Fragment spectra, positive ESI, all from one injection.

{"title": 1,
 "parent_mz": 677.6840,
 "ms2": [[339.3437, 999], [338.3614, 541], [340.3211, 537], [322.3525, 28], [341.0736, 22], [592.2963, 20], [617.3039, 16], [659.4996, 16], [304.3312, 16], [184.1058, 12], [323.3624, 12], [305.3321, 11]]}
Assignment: Ion formula probably C44H87N2O2+. The selected precursor is its M+2 isotope peak. RT = 825 s

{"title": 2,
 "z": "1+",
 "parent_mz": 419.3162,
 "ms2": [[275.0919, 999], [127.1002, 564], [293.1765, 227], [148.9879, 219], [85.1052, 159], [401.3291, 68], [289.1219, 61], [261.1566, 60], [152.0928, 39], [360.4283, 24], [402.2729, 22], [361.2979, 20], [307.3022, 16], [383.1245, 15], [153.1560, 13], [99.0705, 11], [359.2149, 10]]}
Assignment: Ion formula probably C26H43O4+. A better scan would help confirm this. Much of the strong signal is not assigned to this ion. RT = 828 s

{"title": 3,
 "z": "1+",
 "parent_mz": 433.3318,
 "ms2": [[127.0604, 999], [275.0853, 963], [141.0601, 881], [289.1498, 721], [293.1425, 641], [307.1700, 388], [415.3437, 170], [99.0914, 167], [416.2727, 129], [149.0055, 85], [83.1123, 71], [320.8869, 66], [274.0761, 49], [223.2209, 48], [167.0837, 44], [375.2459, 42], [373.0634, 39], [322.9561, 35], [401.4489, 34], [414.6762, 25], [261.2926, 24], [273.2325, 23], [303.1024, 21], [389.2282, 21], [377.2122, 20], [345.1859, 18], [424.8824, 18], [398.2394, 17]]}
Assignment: Ion formula probably C27H45O4+. A better scan would help confirm this. Much of the strong signal is not assigned to this ion. RT = 830 s

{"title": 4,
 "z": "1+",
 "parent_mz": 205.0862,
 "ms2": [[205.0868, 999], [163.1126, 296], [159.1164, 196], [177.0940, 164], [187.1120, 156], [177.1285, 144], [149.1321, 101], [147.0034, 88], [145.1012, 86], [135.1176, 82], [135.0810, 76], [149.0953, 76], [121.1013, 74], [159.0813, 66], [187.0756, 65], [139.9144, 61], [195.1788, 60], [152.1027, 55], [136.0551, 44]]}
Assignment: Composition C12H13O3+; not identified further. A better scan would help confirm this. RT = 839 s

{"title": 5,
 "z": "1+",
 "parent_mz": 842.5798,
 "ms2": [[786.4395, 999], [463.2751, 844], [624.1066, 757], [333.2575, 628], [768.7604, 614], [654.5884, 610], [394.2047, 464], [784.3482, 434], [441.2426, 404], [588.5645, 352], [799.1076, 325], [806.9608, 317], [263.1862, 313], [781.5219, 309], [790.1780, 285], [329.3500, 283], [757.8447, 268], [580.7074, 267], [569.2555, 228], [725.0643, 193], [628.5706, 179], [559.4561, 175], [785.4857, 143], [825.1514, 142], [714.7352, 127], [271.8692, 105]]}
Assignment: Ion formula probably C50H76N5O6+. Another ion of the same compound would help confirm this. RT = 847 s

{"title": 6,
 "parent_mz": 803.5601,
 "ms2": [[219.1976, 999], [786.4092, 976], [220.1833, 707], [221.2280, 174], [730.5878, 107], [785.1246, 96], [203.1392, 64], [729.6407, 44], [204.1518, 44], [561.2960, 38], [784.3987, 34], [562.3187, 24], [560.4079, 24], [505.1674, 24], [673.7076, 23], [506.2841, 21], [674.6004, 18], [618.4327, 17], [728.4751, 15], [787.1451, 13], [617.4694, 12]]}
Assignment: Ion formula probably C48H73N4O6+. The selected precursor is its M+2 isotope peak. RT = 849 s

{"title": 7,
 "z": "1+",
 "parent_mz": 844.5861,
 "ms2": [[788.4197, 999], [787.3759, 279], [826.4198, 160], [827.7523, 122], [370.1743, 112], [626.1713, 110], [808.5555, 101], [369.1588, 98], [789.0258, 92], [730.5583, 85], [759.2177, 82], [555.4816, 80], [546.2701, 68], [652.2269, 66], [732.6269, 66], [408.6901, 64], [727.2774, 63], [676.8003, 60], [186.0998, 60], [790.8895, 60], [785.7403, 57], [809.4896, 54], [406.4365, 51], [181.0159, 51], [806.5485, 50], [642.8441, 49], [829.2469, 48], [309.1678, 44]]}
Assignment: Ion formula probably C49H83NO8P+. Much of the strong signal is not assigned to this ion. RT = 850 s

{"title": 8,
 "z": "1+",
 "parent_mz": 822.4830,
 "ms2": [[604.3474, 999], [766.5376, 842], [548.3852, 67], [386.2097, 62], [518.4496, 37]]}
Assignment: Ion formula probably C48H69KN3O6+. Another ion of the same compound would help confirm this. RT = 850 s

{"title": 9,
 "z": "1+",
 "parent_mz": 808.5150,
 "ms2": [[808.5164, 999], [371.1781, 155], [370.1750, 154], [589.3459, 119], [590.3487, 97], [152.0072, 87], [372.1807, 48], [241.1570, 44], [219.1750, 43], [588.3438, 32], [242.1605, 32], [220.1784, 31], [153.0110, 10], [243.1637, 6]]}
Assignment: Ion formula probably C48H69N3NaO6+. The selected precursor is its M+2 isotope peak. RT = 852 s

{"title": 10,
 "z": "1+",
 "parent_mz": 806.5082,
 "ms2": [[806.5095, 999, "C48H69N3NaO6+ precursor"], [370.1748, 216, "C18H25N3NaO4+"], [588.3428, 153], [152.0071, 52, "C3H3N3NaO3+"], [219.1749, 42, "C15H23O+"], [241.1569, 42, "C15H22NaO+"]]}
Assignment: [M+Na]+ of C48H69N3O6; a weak lead is CC(C)Cc1cc(Cn2c(=O)n(Cc3cc(CC(C)C)c(O)c(C(C)(C)C)c3)c(=O)n(Cc3cc(CC(C)C)c(O)c(C(C)(C)C)c3)c2=O)cc(C(C)(C)C)c1O or something close to it. Likely class: Benzene and substituted derivatives. RT = 858 s.
Structure candidates for C48H69N3O6 [M+Na]+, most likely first: Irganox 3114, CC(C)(C)c1cc(Cn2c(=O)n(Cc3cc(C(C)(C)C)c(O)c(C(C)(C)C)c3)c(=O)n(Cc3cc(C(C)(C)C)c(O)c(C(C)(C)C)c3)c2=O)cc(C(C)(C)C)c1O, p=0.30 | CC(C)Cc1cc(Cn2c(=O)n(Cc3cc(CC(C)C)c(O)c(C(C)(C)C)c3)c(=O)n(Cc3cc(CC(C)C)c(O)c(C(C)(C)C)c3)c2=O)cc(C(C)(C)C)c1O, p=0.03 | none of these, p=0.67

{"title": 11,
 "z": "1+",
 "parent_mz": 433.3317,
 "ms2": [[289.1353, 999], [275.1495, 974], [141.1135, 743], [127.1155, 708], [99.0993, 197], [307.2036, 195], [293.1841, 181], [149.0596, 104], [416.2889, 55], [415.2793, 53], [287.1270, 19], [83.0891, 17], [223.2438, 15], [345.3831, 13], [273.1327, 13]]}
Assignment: Ion formula probably C27H45O4+. A better scan would help confirm this. Much of the strong signal is not assigned to this ion. RT = 862 s

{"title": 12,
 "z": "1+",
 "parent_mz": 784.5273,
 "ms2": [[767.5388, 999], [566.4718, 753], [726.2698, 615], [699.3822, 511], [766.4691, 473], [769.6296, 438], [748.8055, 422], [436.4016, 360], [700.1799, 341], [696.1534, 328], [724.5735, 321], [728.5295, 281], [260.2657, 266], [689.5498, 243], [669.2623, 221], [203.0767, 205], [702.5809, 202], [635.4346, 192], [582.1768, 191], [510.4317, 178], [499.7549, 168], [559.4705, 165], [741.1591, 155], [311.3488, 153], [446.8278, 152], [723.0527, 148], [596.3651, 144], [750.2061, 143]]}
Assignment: Ion formula probably C48H70N3O6+. Another ion of the same compound would help confirm this. RT = 862 s

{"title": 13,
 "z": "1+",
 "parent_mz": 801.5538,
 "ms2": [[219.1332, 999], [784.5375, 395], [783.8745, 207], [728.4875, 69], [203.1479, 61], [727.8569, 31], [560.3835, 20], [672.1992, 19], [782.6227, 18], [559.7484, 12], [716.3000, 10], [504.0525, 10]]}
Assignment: Ion formula probably C48H73N4O6+. Another ion of the same compound would help confirm this. RT = 869 s

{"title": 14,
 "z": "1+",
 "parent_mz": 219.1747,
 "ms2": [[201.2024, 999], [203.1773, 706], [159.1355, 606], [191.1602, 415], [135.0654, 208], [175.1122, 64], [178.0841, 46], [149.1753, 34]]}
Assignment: Ion formula probably C15H23O+. RT = 871 s

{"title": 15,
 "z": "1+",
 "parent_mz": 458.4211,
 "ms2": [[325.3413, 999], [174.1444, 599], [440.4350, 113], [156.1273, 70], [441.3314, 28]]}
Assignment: Composition C27H56NO4+; not identified further. A better scan would help confirm this. RT = 872 s

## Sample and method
MS platform: LTQ Velos ETD
Method: lipidomics LC-MS/MS positive mode
Run type: pooled QC
Dataset: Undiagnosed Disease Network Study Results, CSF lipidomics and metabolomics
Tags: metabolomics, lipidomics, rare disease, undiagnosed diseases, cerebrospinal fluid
